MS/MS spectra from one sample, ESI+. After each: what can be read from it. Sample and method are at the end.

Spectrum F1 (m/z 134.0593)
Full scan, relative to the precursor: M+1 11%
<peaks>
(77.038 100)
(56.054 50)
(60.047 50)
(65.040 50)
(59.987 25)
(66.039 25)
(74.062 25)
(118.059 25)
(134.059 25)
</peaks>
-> Tentative composition C8H8NO+. May be an in-source fragment. Much of the strong signal is not assigned to this ion. tR 97 s.

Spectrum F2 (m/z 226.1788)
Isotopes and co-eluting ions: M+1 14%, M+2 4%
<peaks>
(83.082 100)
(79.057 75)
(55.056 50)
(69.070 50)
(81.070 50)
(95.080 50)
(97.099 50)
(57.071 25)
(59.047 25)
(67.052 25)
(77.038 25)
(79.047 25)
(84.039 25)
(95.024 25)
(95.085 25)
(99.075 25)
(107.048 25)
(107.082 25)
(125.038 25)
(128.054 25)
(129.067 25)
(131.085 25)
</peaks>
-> Tentative composition C13H24NO2+. Much of the strong signal is not assigned to this ion. tR 97 s.

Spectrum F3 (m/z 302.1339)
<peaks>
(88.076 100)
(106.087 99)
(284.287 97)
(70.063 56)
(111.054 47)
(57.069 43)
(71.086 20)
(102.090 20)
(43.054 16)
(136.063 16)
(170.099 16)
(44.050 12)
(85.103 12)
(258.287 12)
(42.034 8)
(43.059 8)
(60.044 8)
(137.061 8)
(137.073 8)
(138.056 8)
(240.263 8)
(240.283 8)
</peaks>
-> Tentative composition C12H20N3O6+. This spectrum alone may not be enough to confirm it. (p = 0.60) The spectrum may be mixed. tR 97 s.
Fragment ions: m/z 111.054 C5H7N2O+; m/z 106.087 C4H12NO2+; m/z 88.076 C4H10NO+; m/z 71.086 C5H11+; m/z 60.044 C2H6NO+; m/z 57.069 C4H9+; m/z 44.050 C2H6N+; m/z 43.054 C3H7+; m/z 42.034 C2H4N+
Structure candidates for C12H19N3O6 [M+H]+, most likely first: Glypromate, NCC(=O)N1CCCC1C(=O)NC(CCC(=O)O)C(=O)O 22%; not listed 78%

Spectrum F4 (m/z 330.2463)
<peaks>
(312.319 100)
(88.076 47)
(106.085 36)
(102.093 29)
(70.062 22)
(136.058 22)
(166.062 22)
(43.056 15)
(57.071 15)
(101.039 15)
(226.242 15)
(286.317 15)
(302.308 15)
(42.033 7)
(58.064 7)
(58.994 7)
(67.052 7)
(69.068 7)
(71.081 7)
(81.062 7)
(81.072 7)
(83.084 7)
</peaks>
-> Small ions: 106.085 C4H12NO2+, 101.039 C8H5+, 88.076 C4H10NO+, 69.068 C5H9+, 58.064 C3H8N+, 57.071 C4H9+, 42.033 C2H4N+. The spectrum may be mixed. tR 97 s.

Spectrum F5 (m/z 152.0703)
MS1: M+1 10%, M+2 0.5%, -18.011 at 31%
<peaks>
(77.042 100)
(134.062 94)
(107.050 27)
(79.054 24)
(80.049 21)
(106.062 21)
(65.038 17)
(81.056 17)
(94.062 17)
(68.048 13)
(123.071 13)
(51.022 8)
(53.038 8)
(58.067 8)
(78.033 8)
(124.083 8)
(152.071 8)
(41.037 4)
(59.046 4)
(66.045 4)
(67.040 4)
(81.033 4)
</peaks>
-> Composition C8H10NO2+; not identified further. tR 97 s.

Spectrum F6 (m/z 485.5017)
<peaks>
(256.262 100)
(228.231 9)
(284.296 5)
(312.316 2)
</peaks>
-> Ranked ion formulas (unconfirmed): C30H65N2O2+ (score 0.71, explains 79%). Top candidate: [M+H]+ of C30H64N2O2. Under C30H65N2O2+: peaks explained: 284.296 C18H38NO+, 256.262 C16H34NO+, 228.231 C14H30NO+. tR 98 s.

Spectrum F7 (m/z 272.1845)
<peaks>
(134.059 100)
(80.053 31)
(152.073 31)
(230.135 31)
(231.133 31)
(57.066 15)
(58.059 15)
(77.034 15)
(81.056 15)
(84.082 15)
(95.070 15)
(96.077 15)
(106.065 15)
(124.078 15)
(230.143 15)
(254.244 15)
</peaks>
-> Tentative composition C14H26NO4+. This scan alone may not settle the call. The spectrum may be mixed. tR 99 s.

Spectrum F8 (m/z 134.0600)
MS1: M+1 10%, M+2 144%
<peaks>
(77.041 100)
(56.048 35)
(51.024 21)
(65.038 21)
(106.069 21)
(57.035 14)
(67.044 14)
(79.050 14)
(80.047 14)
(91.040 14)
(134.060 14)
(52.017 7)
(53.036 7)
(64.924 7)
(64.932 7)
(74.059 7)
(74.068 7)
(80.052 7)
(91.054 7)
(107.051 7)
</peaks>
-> Composition C8H8NO+; not identified further. This ion alone may not settle the call. Much of the strong signal is not assigned to this ion. tR 100 s.

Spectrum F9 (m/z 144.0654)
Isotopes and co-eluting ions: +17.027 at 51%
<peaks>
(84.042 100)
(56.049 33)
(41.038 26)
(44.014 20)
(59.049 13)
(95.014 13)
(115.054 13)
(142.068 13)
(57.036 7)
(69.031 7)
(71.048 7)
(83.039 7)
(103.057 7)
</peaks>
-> Likely formula C6H9NO3 ([M+H]+, ion C6H10NO3+). tR 100 s.

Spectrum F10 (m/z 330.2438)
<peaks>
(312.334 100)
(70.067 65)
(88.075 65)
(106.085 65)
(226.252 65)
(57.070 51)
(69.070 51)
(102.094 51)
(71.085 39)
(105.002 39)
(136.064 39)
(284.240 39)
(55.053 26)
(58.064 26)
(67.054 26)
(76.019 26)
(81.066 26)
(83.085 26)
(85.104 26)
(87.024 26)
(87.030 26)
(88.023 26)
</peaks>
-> Mass differences fit CH2O2 to 284.240. Small ions: 106.085 C4H12NO2+, 88.075 C4H10NO+, 83.085 C6H11+, 71.085 C5H11+, 69.070 C5H9+, 58.064 C3H8N+, 57.070 C4H9+, 55.053 C4H7+. The spectrum may be mixed. tR 103 s.

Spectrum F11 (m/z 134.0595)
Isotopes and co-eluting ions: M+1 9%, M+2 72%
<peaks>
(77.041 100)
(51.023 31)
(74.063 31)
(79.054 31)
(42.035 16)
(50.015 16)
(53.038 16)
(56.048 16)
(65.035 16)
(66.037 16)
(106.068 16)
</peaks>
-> Composition C8H8NO+; not identified further. This ion alone may not settle the call. Much of the strong signal is not assigned to this ion. tR 104 s.

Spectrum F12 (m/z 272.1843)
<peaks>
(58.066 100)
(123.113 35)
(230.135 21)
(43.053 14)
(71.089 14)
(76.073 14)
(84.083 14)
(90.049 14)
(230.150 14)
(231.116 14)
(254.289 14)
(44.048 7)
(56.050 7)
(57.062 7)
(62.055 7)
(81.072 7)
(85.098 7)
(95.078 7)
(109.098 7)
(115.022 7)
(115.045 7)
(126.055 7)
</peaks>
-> Tentative composition C14H26NO4+. The spectrum may be mixed. tR 104 s.

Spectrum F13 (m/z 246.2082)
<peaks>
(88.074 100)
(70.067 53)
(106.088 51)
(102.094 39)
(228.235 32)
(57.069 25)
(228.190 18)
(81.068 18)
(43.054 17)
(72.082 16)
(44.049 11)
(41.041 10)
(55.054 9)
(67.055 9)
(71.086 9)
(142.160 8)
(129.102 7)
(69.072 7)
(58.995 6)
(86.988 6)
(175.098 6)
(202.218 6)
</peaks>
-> Composition C13H28NO3+; not identified further. This scan alone may not settle the call. Much of the strong signal is not assigned to this ion. tR 105 s.

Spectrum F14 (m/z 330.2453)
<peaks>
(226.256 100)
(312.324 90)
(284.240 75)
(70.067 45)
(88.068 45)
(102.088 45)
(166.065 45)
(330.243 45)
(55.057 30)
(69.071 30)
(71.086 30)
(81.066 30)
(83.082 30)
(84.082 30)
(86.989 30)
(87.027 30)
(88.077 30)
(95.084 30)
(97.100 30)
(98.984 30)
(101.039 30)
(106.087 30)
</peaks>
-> Mass differences fit CH2O2 to 284.240. Small ions: 106.087 C4H12NO2+, 101.039 C8H5+, 97.100 C7H13+, 84.082 C5H10N+, 71.086 C5H11+, 69.071 C5H9+. Often a marker: 84.082 (lysine or pipecolate immonium); isomers are possible. The spectrum may be mixed. tR 106 s.

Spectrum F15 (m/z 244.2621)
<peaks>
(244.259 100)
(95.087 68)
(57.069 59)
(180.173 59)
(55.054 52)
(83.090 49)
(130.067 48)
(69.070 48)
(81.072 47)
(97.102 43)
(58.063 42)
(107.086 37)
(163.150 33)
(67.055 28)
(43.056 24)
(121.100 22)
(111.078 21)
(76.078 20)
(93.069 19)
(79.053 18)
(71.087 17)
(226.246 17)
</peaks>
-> Small ions: 57.069 C4H9+. tR 106 s.

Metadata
Organism or sample type: Homo sapiens
MS platform: ABI Sciex 6600 TripleTOF
Material: Cultured cells
Genotype: circLARP2 knockout
Strain: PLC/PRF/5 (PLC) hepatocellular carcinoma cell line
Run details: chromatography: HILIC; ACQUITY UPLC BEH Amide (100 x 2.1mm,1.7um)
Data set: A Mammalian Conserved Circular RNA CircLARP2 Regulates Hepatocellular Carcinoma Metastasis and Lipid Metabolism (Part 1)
